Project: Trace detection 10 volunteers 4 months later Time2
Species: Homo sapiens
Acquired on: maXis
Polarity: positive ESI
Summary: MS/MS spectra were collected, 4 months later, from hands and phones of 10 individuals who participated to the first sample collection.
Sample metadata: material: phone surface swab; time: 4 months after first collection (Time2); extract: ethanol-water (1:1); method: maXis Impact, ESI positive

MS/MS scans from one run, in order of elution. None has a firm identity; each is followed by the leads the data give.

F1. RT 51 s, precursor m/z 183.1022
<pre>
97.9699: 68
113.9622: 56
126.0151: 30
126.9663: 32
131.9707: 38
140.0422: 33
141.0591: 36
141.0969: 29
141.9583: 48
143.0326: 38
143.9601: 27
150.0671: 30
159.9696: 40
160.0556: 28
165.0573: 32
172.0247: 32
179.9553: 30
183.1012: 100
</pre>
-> Tentative composition C10H15O3+. A better scan would help confirm this. Much of the strong signal is not assigned to this ion.

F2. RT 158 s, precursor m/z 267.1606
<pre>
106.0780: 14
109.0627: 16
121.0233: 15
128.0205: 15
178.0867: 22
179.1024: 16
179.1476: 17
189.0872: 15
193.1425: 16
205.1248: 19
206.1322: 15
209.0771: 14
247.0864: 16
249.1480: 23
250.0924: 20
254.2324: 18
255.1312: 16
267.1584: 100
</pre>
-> Tentative composition C15H23O4+. Much of the strong signal is not assigned to this ion.

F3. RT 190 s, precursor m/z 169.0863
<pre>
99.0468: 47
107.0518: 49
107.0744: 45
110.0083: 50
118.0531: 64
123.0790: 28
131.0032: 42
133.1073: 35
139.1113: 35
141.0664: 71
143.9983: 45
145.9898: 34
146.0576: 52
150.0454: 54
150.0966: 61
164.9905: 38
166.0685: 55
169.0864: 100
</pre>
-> Tentative composition C9H13O3+. A better scan would help confirm this. Much of the strong signal is not assigned to this ion.

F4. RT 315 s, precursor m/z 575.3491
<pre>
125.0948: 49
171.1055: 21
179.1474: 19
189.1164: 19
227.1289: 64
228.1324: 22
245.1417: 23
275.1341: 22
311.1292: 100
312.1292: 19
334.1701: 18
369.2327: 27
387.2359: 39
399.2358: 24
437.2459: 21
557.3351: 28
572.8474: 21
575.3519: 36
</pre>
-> Tentative composition C28H51N2O10+. This spectrum alone may not be enough to confirm it. (p = 0.50).
Peaks: 125.0948 = C8H13O+; 227.1289 = C12H19O4+; 311.1292 = C19H19O4+; 312.1292 = C11H22NO9+; 437.2459 = C19H37N2O9+; 575.3519 = precursor

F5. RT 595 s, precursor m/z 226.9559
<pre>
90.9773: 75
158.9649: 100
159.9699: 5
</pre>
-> Likely salt cluster ion: C3HO4F3Na3+. (p = 0.97)
